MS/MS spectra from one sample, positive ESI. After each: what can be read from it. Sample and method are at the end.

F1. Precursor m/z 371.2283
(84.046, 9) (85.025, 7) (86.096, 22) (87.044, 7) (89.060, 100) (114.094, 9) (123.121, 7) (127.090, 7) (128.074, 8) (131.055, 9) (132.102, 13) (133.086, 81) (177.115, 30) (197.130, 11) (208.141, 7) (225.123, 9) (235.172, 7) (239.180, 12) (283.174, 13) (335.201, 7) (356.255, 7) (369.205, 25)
By mass alone: 89.060 C4H9O2+, 87.044 C4H7O2+, 86.096 C5H12N+, 84.046 C4H6NO+. Often a marker: 89.060 (polyethylene glycol unit), 86.096 (leucine or isoleucine immonium); isomers are possible. Elutes at 2.8 min.

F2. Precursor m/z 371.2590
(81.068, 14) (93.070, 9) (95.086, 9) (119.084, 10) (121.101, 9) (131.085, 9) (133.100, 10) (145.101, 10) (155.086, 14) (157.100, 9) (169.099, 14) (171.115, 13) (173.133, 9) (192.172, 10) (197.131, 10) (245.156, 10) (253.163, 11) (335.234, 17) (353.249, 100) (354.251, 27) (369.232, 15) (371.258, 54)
The ion is C24H35O3+. Elutes at 3.2 min.

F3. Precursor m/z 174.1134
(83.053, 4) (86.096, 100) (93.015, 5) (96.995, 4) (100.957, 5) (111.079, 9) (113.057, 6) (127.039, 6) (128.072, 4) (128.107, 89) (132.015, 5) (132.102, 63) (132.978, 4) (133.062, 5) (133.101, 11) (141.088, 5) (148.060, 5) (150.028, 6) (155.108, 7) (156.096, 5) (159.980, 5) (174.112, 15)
Tentatively N-acetyl-l-leucine, CC(=O)NC(CC(C)C)C(=O)O or a related isomer (C8H15NO3, [M+H]+). Class: Carboxylic acids and derivatives. This scan alone may not settle the call. Elutes at 2.8 min.
Annotated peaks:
86.096 C5H12N+
128.072 C6H10NO2+
128.107 C7H14NO+
132.102 C6H14NO2+
174.112 C8H16NO3+ (precursor)
Possible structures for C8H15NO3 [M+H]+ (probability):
N-acetyl-l-leucine, CC(=O)NC(CC(C)C)C(=O)O, p=0.58
N-Acetyl-allo-isoleucine, CCC(C)C(NC(C)=O)C(=O)O, p=0.06
N-acetyl-d-norleucine, CCCCC(NC(C)=O)C(=O)O, p=0.05
something else, p=0.31

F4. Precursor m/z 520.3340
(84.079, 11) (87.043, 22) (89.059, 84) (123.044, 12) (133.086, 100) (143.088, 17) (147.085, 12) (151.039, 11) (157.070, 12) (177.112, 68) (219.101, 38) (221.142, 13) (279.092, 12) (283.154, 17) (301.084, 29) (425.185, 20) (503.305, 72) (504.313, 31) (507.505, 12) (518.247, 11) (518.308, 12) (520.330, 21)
Likely undecaethylene glycol, OCCOCCOCCOCCOCCOCCOCCOCCOCCOCCOCCO (C22H46O12, [M+NH4]+). Class: Organooxygen compounds. Elutes at 2.8 min.
Annotated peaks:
123.044 C7H7O2+
133.086 C6H13O3+ (piece *CCOCCOCCO)
151.039 C8H7O3+
177.112 C8H17O4+ (piece *CCOCCOCCOCCO)
219.101 C13H15O3+
221.142 C13H19NO2+•
283.154 C15H23O5+
503.305 C22H47O12+
520.330 C22H50NO12+ (precursor)
Possible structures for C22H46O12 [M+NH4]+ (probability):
undecaethylene glycol, OCCOCCOCCOCCOCCOCCOCCOCCOCCOCCOCCO, p=0.83
CCOC(O)COCCOCCOCCOCCOCCOCCOCCOCCOCCO, p=0.06
something else, p=0.11

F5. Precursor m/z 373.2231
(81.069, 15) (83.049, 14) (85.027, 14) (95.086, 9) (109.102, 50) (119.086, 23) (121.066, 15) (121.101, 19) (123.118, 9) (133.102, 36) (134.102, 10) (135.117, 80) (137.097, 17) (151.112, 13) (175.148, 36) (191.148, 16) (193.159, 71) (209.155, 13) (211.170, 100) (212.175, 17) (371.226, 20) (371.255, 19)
Likely formula C19H32O7 ([M+H]+, ion C19H33O7+). Class: Fatty Acyls. Elutes at 3.0 min.
Annotated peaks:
81.069 C6H9+
83.049 C5H7O+
95.086 C7H11+
109.102 C8H13+
119.086 C9H11+
121.066 C8H9O+
121.101 C9H13+
133.102 C10H13+
135.117 C10H15+
137.097 C9H13O+
151.112 C10H15O+
175.148 C13H19+
193.159 C13H21O+
209.155 C13H21O2+
211.170 C13H23O2+
Possible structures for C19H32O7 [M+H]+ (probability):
CC1=CC(=O)CC(C)(C)C1CCC(C)OC1OC(CO)C(O)C(O)C1O, p=0.12
something else, p=0.88

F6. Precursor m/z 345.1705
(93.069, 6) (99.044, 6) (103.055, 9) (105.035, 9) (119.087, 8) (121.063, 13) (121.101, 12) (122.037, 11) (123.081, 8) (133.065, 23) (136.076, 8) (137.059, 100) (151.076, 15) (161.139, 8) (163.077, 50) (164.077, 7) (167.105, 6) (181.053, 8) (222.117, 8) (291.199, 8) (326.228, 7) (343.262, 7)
The ion is C20H25O5+. Elutes at 3.0 min.

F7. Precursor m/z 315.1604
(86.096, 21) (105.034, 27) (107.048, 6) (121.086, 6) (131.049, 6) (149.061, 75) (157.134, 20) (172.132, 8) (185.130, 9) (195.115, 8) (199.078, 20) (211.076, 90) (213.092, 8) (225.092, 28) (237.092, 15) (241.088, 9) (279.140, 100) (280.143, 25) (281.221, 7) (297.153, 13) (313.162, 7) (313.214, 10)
Losses from the precursor: 2 H2O to 279.140. By mass alone: 157.134 C8H17N2O+, 121.086 C5H13O3+, 86.096 C5H12N+. Often a marker: 86.096 (leucine or isoleucine immonium); isomers are possible. Elutes at 2.8 min.

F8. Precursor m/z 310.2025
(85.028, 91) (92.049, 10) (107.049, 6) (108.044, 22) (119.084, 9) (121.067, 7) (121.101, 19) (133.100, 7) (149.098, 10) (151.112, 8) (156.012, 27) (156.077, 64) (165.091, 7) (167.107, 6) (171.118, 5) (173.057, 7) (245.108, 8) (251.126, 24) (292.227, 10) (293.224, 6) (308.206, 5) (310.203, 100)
Tentatively the lipid CAR 10:3 (C17H27NO4, [M+H]+). Elutes at 3.2 min.
Annotated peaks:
85.028 C4H5O2+
92.049 C6H6N+
107.049 C7H7O+
108.044 C6H6NO+
121.101 C9H13+
151.112 C10H15O+
165.091 C10H13O2+
167.107 C10H15O2+
310.203 C17H28NO4+ (precursor)

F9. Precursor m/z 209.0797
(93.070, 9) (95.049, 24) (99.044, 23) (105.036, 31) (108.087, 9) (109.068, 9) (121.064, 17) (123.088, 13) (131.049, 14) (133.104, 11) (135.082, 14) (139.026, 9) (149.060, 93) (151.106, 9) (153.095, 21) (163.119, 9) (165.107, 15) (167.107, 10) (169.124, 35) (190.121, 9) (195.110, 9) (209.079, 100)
Ion formula probably C9H14NaO4+. This scan alone may not settle the call. Elutes at 2.8 min.
Annotated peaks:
93.070 C7H9+
95.049 C6H7O+
99.044 C5H7O2+
131.049 C9H7O+
135.082 C9H11O+
149.060 C9H9O2+
209.079 C9H14NaO4+ (precursor)

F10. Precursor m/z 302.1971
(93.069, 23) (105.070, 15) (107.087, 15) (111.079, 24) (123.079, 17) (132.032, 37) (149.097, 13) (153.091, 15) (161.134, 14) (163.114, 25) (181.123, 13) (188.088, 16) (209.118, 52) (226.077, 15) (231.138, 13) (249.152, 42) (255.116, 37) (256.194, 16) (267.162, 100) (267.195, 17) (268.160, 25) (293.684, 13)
Ion formula probably C15H28NO5+. Elutes at 3.1 min.

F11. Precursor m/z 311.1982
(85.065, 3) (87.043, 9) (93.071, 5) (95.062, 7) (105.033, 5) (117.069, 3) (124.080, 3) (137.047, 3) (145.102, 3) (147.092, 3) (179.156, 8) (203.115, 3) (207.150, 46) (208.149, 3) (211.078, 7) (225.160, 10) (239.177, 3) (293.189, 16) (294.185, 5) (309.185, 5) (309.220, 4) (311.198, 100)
Ion formula probably C16H27N2O4+. This scan alone may not settle the call. Elutes at 2.8 min.
Annotated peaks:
85.065 C5H9O+
93.071 C7H9+
105.033 C7H5O+
145.102 C11H13+
147.092 C9H11N2+
179.156 C11H19N2+
207.150 C12H19N2O+
225.160 C12H21N2O2+
239.177 C13H23N2O2+
311.198 C16H27N2O4+ (precursor)

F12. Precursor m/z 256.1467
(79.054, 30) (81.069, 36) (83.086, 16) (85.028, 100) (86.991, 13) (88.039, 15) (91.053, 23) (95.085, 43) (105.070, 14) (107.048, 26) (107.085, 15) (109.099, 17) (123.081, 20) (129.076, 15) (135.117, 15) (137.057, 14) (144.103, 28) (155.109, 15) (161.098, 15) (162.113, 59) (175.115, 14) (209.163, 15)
By mass alone: 135.117 C10H15+, 105.070 C8H9+, 83.086 C6H11+, 79.054 C6H7+. Elutes at 3.2 min.

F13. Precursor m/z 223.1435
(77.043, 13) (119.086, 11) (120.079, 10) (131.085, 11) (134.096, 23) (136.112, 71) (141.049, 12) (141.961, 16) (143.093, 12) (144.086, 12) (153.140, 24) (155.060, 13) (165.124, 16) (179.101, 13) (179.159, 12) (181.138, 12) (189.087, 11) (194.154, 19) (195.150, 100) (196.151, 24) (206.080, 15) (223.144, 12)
The ion is C12H19N2O2+. This scan alone may not settle the call. Elutes at 3.1 min.

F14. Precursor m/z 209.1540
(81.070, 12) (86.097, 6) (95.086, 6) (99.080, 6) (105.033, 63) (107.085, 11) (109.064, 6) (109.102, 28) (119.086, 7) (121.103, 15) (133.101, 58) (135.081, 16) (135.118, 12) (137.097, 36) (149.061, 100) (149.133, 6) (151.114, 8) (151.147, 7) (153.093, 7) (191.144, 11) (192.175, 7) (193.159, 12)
Likely formula C13H20O2 ([M+H]+, ion C13H21O2+). Elutes at 3.2 min.

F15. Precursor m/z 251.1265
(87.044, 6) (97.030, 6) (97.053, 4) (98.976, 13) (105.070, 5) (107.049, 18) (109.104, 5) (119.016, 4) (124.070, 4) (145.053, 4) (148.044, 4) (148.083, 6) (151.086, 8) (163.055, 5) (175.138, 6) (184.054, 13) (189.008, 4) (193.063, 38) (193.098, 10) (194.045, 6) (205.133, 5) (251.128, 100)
By mass alone: 105.070 C8H9+, 97.030 C5H5O2+, 87.044 C4H7O2+. Elutes at 2.8 min.

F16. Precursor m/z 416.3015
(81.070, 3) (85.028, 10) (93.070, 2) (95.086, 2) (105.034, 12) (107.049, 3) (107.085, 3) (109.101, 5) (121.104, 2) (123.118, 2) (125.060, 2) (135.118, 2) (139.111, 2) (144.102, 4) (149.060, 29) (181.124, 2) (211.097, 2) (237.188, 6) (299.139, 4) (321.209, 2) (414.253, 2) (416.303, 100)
Tentatively the lipid CAR 15:1;O2 (C22H41NO6, [M+H]+). This scan alone may not settle the call. Elutes at 3.1 min.
Annotated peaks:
81.070 C6H9+
85.028 C4H5O2+
93.070 C7H9+
95.086 C7H11+
105.034 C7H5O+
107.049 C7H7O+
107.085 C8H11+
109.101 C8H13+
123.118 C9H15+
125.060 C7H9O2+
135.118 C10H15+
139.111 C9H15O+
144.102 C7H14NO2+
149.060 C9H9O2+
181.124 C11H17O2+
211.097 C11H15O4+
416.303 C22H42NO6+ (precursor)

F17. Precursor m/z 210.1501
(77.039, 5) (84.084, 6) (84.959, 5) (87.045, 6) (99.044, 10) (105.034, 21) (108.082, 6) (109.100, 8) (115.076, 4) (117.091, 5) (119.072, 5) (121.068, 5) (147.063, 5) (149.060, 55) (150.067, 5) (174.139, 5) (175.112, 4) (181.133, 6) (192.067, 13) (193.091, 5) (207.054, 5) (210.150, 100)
Ion formula probably C12H20NO2+. Elutes at 2.8 min.

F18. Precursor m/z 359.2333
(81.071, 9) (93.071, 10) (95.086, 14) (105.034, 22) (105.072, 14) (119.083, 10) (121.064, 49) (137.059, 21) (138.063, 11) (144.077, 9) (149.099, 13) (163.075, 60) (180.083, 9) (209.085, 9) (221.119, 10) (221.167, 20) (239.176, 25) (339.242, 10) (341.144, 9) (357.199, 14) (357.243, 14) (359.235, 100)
The ion is C21H31N2O3+. This scan alone may not settle the call. Elutes at 3.1 min.

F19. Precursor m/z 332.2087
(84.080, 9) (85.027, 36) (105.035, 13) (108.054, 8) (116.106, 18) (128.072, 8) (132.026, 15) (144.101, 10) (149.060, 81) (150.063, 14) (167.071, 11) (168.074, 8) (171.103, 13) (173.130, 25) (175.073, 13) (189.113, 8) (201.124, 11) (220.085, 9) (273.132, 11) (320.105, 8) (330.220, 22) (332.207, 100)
The ion is C16H30NO6+. This scan alone may not settle the call. Elutes at 2.8 min.

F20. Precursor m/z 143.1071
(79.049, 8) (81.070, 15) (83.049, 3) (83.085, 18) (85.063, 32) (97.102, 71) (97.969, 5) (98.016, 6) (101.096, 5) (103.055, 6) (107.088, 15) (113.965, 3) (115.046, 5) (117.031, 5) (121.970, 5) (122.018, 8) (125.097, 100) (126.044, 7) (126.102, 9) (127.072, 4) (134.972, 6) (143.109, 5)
The ion is C8H15O2+. This scan alone may not settle the call. Elutes at 2.9 min.
Annotated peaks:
81.070 C6H9+
83.085 C6H11+
97.102 C7H13+
101.096 C6H13O+
125.097 C8H13O+
Possible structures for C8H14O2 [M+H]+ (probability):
CCCC1CCCC(=O)O1, p=0.30
4,6-dimethyloxepan-2-one, CC1COC(=O)CC(C)C1, p=0.12
gamma-Octanolactone, CCCCC1CCC(=O)O1, p=0.09
something else, p=0.49

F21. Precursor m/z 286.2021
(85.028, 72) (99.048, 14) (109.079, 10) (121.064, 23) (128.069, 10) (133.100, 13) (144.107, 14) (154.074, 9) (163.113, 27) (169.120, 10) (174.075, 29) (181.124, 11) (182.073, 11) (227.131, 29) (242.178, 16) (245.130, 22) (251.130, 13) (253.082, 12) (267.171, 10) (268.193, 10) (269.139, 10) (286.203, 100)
The ion is C15H28NO4+. Elutes at 3.1 min.

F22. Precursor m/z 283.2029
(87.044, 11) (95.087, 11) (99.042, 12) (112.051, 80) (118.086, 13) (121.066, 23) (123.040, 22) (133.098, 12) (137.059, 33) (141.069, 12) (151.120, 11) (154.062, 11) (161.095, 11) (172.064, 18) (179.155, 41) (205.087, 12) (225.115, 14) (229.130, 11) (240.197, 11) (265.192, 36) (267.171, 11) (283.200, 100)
Losses from the precursor: H2O to 265.192, HNCO to 240.197. By mass alone: 121.066 C8H9O+, 118.086 C5H12NO2+, 87.044 C4H7O2+. Elutes at 2.9 min.

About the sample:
Organism or sample type: Homo sapiens
Mass spectrometer: maXis
Study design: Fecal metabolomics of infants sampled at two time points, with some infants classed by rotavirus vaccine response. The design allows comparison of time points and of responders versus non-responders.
Material: stool
Extract: ethanol extraction
Recent antibiotic use: Never
Clinical group: rotavirus vaccine responder
Dataset: CMI - UVA Fecal Metabolomics 10.11.2018
MassIVE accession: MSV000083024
